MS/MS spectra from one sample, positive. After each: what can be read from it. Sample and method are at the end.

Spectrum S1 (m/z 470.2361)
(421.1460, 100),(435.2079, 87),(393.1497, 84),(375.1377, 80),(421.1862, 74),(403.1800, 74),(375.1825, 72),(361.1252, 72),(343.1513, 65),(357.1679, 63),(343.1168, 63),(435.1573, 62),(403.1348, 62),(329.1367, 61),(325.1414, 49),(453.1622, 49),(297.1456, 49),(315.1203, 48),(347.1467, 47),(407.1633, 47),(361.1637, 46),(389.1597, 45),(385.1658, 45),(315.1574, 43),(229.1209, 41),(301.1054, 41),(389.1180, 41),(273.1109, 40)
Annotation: Likely formula C23H32O9 ([M+NH4]+, ion C23H36NO9+). Some main peaks are unassigned, so the spectrum may be mixed. tR 7.0 min.

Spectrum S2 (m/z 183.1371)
(113.9631, 100),(109.0642, 88) C7H9O+,(123.0797, 85) C8H11O+,(81.0694, 75) C6H9+,(95.0850, 70) C7H11+,(107.0849, 54) C8H11+,(111.0798, 35) C7H11O+,(57.0335, 35) C3H5O+,(105.0693, 32) C8H9+,(131.9735, 31),(147.1160, 30) C11H15+,(159.9682, 30),(67.0540, 29) C5H7+,(79.0538, 29) C6H7+,(141.9579, 26),(141.0903, 26) C8H13O2+,(183.1371, 26) precursor,(123.1160, 25) C9H15+,(55.0179, 24) C3H3O+,(109.1006, 22) C8H13+,(93.0693, 21) C7H9+,(72.9367, 18),(97.9682, 17),(91.0537, 17) C7H7+,(119.0849, 17) C9H11+,(165.1265, 17) C11H17O+,(83.0487, 15) C5H7O+,(85.0643, 15) C5H9O+
Annotation: The ion is C11H19O2+. (p = 0.99). tR 6.8 min.

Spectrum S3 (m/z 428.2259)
(379.1360, 100),(393.1890, 82) C21H29O7+,(333.1310, 72) C18H21O6+,(361.1628, 70) C20H25O6+,(393.1505, 67),(411.1560, 64),(333.1679, 62) C19H25O5+,(351.1414, 62) C18H23O7+,(315.1574, 60) C19H23O4+,(273.1104, 57),(301.1417, 54) C18H21O4+,(319.1156, 53),(361.1252, 53),(379.1744, 50),(365.1570, 49) C19H25O7+,(301.1052, 47),(291.1212, 46),(305.1369, 42),(315.1207, 41) C18H19O5+,(273.1464, 41),(287.1262, 41),(375.1780, 40) C21H27O6+,(343.1515, 40) C20H23O5+,(231.1005, 38) C14H15O3+,(259.1313, 35),(337.1259, 34),(229.1213, 34) C15H17O2+,(155.0332, 33) C7H7O4+
Annotation: Likely formula C21H30O8 ([M+NH4]+, ion C21H34NO8+). (p = 0.99). tR 6.8 min.

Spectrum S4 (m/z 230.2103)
(170.1250, 100),(177.1628, 85) C13H21+,(195.1734, 63) C13H23O+,(69.0696, 57) C5H9+,(97.1007, 53) C7H13+,(121.1004, 51) C9H13+,(83.0850, 47) C6H11+,(95.0850, 45) C7H11+,(135.1160, 37) C10H15+,(212.1999, 35) C13H26NO+,(81.0694, 34) C6H9+,(138.0987, 33),(152.1144, 30),(180.1091, 29),(57.0699, 25) C4H9+,(125.0953, 25) C8H13O+,(107.0850, 24) C8H11+,(97.0643, 24) C6H9O+,(93.0693, 23) C7H9+,(111.0798, 22) C7H11O+,(198.1207, 22),(109.1006, 21) C8H13+,(139.1112, 21),(111.1163, 20) C8H15+,(169.1213, 20),(55.0542, 19) C4H7+,(134.1039, 18),(71.0852, 16) C5H11+
Annotation: Likely formula C13H27NO2 ([M+H]+, ion C13H28NO2+). Likely class: Fatty Acyls. (p = 0.78). tR 7.1 min.
Chance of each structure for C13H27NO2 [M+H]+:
  0.07 NC(=O)CCCCCCCCCCCCO (in silico)
  0.05 13-amino-tridecanoic acid, NCCCCCCCCCCCCC(=O)O
  0.05 12-aminotridecanoic acid, CC(N)CCCCCCCCCCC(=O)O
  0.83 other

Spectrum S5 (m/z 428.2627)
(165.0901, 100) C10H13O2+,(428.2629, 75) precursor,(255.1199, 32),(95.0486, 28) C6H7O+,(137.0954, 27) C9H13O+,(196.1687, 26) C12H22NO+,(156.1374, 24) C9H18NO+,(125.0590, 22) C7H9O2+,(410.2516, 22) C22H36NO6+,(97.0643, 22) C6H9O+,(215.0892, 21) C10H15O5+,(393.1935, 16),(95.0849, 16) C7H11+,(379.1348, 16),(379.1734, 15),(361.1647, 15),(333.1677, 14) C19H25O5+,(83.0486, 13) C5H7O+,(109.0640, 13) C7H9O+,(273.1309, 13) C13H21O6+,(411.1534, 12),(143.0697, 11) C7H11O3+,(351.1416, 11),(93.0693, 11) C7H9+,(301.1407, 11),(333.1300, 11),(155.0691, 10) C8H11O3+,(343.1511, 10)
Annotation: Best ion formula, uncertain: C22H38NO7+. (p = 0.76). tR 7.1 min.

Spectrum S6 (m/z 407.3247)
(143.1171, 100) C7H15N2O+,(84.0803, 38) C5H10N+,(407.3249, 32) precursor,(114.0907, 22) C6H12NO+
Annotation: Best ion formula, uncertain: C24H43N2O3+. (p = 0.82). tR 6.9 min.

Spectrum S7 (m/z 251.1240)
(251.1243, 100) precursor,(191.1055, 27) C12H15O2+,(219.1000, 15),(177.0901, 15) C11H13O2+,(173.0953, 10) C12H13O+,(145.1005, 8) C11H13+,(205.1212, 7),(149.0954, 7) C10H13O+,(147.0796, 6) C10H11O+,(163.1107, 6) C11H15O+,(131.0849, 6) C10H11+,(233.1157, 6),(209.1159, 5) C12H17O3+,(135.0432, 5) C8H7O2+,(201.0896, 4),(233.1519, 4),(191.0694, 4),(121.0642, 4) C8H9O+,(163.0742, 4) C10H11O2+,(123.0797, 4) C8H11O+,(119.0847, 3) C9H11+,(107.0849, 3) C8H11+,(111.0435, 3) C6H7O2+,(135.0798, 3) C9H11O+,(109.0642, 3) C7H9O+,(159.1156, 3) C12H15+,(107.0486, 3) C7H7O+,(159.0796, 3) C11H11O+
Annotation: Likely formula C12H20O4 ([M+Na]+, ion C12H20NaO4+). This scan alone may not settle the call. (p = 0.85). tR 6.8 min.

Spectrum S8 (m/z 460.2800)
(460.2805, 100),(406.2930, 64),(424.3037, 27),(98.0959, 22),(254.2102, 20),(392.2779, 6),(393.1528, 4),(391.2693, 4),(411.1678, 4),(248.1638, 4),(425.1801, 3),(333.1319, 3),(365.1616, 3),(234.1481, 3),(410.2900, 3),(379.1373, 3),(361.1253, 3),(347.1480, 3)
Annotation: Losses from the precursor: HCl to 424.3037. By mass alone: 98.0959 C6H12N+. No confident formula. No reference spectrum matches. tR 6.7 min.

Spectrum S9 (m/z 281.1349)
(281.1345, 100) precursor,(249.1471, 13),(207.1367, 12) C13H19O2+,(221.1151, 8) C13H17O3+,(189.0900, 8) C12H13O2+,(249.1106, 8),(95.0486, 7) C6H7O+,(149.0953, 7) C10H13O+,(111.0435, 7) C6H7O2+,(161.0951, 7) C11H13O+,(203.1054, 6) C13H15O2+,(263.1628, 6),(147.1159, 5) C11H15+,(131.0848, 5) C10H11+,(133.1004, 5) C10H13+,(147.0797, 4) C10H11O+,(189.1263, 4) C13H17O+,(119.0849, 4) C9H11+,(107.0848, 4) C8H11+,(175.1107, 4) C12H15O+,(207.1006, 4) C12H15O3+,(231.1006, 4),(221.0799, 4),(105.0692, 3) C8H9+,(203.1420, 3),(175.0743, 3) C11H11O2+,(137.0950, 3) C9H13O+,(109.0642, 3) C7H9O+
Annotation: Best ion formula, uncertain: C13H22NaO5+. Another ion of the same compound would help confirm this. (p = 0.90). tR 7.0 min.

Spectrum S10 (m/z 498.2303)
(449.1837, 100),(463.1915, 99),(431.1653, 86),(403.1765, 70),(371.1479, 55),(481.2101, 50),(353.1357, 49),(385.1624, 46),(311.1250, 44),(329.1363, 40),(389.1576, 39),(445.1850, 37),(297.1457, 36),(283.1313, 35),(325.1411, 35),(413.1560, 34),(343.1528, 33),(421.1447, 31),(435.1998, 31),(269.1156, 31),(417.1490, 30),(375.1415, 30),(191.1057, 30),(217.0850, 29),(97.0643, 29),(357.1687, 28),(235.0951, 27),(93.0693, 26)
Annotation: The ion is C24H36NO10+. This scan alone may not settle the call. tR 7.0 min.

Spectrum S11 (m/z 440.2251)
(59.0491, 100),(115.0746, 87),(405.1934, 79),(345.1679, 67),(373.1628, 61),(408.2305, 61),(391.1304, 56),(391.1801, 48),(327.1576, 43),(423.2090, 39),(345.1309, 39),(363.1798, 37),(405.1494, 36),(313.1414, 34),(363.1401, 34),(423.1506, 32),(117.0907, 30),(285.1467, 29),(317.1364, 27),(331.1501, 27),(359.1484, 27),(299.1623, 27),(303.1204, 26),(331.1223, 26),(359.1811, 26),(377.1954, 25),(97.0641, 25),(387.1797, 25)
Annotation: Likely formula C22H30O8 ([M+NH4]+, ion C22H34NO8+). tR 7.0 min.

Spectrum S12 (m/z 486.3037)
(244.1530, 100) C12H22NO4+,(486.3049, 52) precursor,(123.1161, 22) C9H15+,(101.0228, 18) C4H5O3+,(145.0487, 13) C6H9O4+,(202.1062, 9) C9H16NO4+,(84.0802, 8) C5H10N+,(81.0694, 7) C6H9+,(270.1684, 6) C14H24NO4+,(102.0907, 5) C5H12NO+,(437.1865, 5),(451.1943, 5),(419.1673, 5),(204.1223, 5) C9H18NO4+,(391.1760, 4),(187.0948, 4) C9H15O4+,(359.1476, 4)
Annotation: Best ion formula, uncertain: C25H44NO8+. (p = 0.73). tR 7.1 min.
Chance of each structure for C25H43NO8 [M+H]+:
  0.11 CC(C)OC(=O)CCC(=O)OCCN1C(C)(C)CC(OC(=O)CCC(=O)OC(C)C)CC1(C)C (in silico)
  0.89 other

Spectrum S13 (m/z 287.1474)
(185.1163, 100) C10H17O3+,(153.0901, 52) C9H13O2+,(103.0384, 40) C4H7O3+,(107.0849, 25) C8H11+,(125.0954, 25) C8H13O+,(139.0747, 24) C8H11O2+,(98.9836, 23),(177.0901, 21) C11H13O2+,(62.9995, 21),(135.0797, 19) C9H11O+,(117.0540, 19) C5H9O3+,(124.9992, 18),(109.1006, 18) C8H13+,(57.0335, 16) C3H5O+,(195.1006, 15) C11H15O3+,(224.9647, 14),(181.0853, 14) C10H13O3+,(115.0747, 13) C6H11O2+,(160.9754, 13),(64.9964, 12),(213.1108, 12) C11H17O4+,(111.0798, 11) C7H11O+,(149.0953, 11) C10H13O+,(227.1073, 10),(209.1160, 10) C12H17O3+,(237.1105, 9) C13H17O4+,(137.0953, 9) C9H13O+,(163.0743, 9)
Annotation: Likely formula C14H22O6 ([M+H]+, ion C14H23O6+). (p = 0.86). tR 6.8 min.

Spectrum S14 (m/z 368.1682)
(336.1428, 100) C17H22NO6+,(101.0592, 93) C5H9O2+,(294.1321, 46) C15H20NO5+,(308.1484, 43) C16H22NO5+,(333.1681, 32),(304.1164, 31) C16H18NO5+,(351.1786, 27),(234.1113, 27) C13H16NO3+,(262.1061, 26) C14H16NO4+,(276.1217, 25) C15H18NO4+,(368.1698, 18) precursor,(319.1529, 17),(230.0792, 15),(351.1411, 15) C18H23O7+,(273.1471, 14) C17H21O3+,(305.1734, 13),(202.0843, 12) C12H12NO2+,(59.0492, 12) C3H7O+,(315.1574, 11),(220.0958, 11) C12H14NO3+,(287.1627, 10),(250.1062, 10) C13H16NO4+,(333.1307, 10) C18H21O6+,(272.0900, 10) C15H14NO4+,(319.1161, 9) C17H19O6+,(291.1212, 9) C16H19O5+,(291.1576, 8) C17H23O4+,(301.1417, 8)
Annotation: Likely formula C18H25NO7 ([M+H]+, ion C18H26NO7+). (p = 0.85). tR 6.9 min.

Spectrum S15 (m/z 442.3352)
(59.0491, 100) C3H7O+,(117.0903, 47) C6H13O2+,(175.1320, 15) C9H19O3+,(233.1733, 6) C12H25O4+,(57.0335, 6) C3H5O+,(393.1505, 5),(425.3080, 4) C21H45O8+,(375.1389, 4)
Annotation: Likely PPG (7), CC(O)COC(C)COC(C)COC(C)COC(C)COC(C)COC(C)CO (C21H44O8, [M+NH4]+). Likely class: Organooxygen compounds. (p = 0.84). tR 6.8 min.
Chance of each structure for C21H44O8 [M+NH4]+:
  0.84 PPG (7), CC(O)COC(C)COC(C)COC(C)COC(C)COC(C)COC(C)CO
  0.03 CC(O)COCC(C)OCC(C)OCC(C)OCC(C)OCC(C)OCC(C)O
  0.13 other

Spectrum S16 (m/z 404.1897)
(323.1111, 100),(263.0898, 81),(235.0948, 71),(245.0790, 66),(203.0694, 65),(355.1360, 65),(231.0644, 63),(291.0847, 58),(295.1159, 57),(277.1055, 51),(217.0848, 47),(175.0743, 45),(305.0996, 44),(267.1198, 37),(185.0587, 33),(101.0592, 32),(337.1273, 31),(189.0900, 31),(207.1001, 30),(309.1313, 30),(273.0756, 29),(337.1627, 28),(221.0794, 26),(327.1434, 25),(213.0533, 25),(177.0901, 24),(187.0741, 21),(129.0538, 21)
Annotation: Likely calcium adduct ion: CaC12H34N3O9+. (p = 0.71). tR 7.0 min.

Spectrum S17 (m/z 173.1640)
(173.1639, 100) precursor,(130.1584, 97) C8H20N+,(57.0699, 54) C4H9+,(141.0903, 29),(117.1016, 22) C5H13N2O+,(95.0850, 13) C7H11+,(156.1374, 13) C9H18NO+,(150.0133, 12),(74.0960, 12) C4H12N+,(100.0752, 9) C5H10NO+,(145.1005, 9),(131.0848, 8),(109.1006, 8) C8H13+,(81.0694, 7) C6H9+,(122.0186, 6),(123.0797, 4),(117.0694, 4),(85.0279, 4)
Annotation: [M+H]+ of C9H20N2O; a weak lead is 1,1-dibutylurea, CCCCN(CCCC)C(N)=O or something close to it. Likely class: Organic carbonic acids and derivatives. (p = 0.50). tR 6.9 min.
Chance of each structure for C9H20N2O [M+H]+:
  0.28 1,1-dibutylurea, CCCCN(CCCC)C(N)=O
  0.72 other

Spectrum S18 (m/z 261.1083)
(261.1082, 100) precursor,(69.0695, 19) C5H9+,(179.1058, 17) C11H15O2+,(129.0902, 16) C7H13O2+,(133.1004, 14) C10H13+,(194.1247, 14),(212.1349, 13),(125.0590, 11) C7H9O2+,(115.0383, 11) C5H7O3+,(143.0695, 10) C7H11O3+,(111.0798, 9) C7H11O+,(211.1315, 7),(201.0899, 7) C13H13O2+,(97.0643, 7) C6H9O+,(166.1299, 7),(161.0952, 6) C11H13O+,(101.0228, 6) C4H5O3+,(175.0954, 5) C8H15O4+,(193.1213, 5) C12H17O2+,(111.0434, 5) C6H7O2+,(112.1195, 5),(147.1160, 5) C11H15+,(151.1109, 5) C10H15O+,(173.0951, 4) C12H13O+,(87.0436, 4) C4H7O2+,(201.1260, 4),(149.0953, 4) C10H13O+,(187.0741, 3) C12H11O2+
Annotation: Likely formula C13H18O4 ([M+Na]+, ion C13H18NaO4+). (p = 0.88). tR 7.0 min.

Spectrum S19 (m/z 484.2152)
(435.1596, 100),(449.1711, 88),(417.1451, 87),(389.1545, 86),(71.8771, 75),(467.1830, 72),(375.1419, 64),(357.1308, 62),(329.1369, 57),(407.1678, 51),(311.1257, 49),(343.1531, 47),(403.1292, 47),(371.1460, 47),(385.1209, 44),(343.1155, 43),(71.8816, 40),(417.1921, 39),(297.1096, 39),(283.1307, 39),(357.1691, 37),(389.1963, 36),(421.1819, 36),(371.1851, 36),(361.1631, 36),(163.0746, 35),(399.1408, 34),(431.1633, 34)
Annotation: Likely formula C23H30O10 ([M+NH4]+, ion C23H34NO10+). tR 7.1 min.

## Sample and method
Source given for the study: environmental samples
Study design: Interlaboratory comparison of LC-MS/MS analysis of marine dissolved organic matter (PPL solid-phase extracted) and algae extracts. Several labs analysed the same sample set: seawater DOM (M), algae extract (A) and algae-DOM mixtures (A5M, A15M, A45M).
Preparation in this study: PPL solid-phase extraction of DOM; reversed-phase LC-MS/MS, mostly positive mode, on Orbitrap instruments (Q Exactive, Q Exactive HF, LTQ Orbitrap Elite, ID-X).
Extract: PPL solid-phase extraction
Method: laboratory 30
Material: algae extract 5% in marine DOM
Dataset: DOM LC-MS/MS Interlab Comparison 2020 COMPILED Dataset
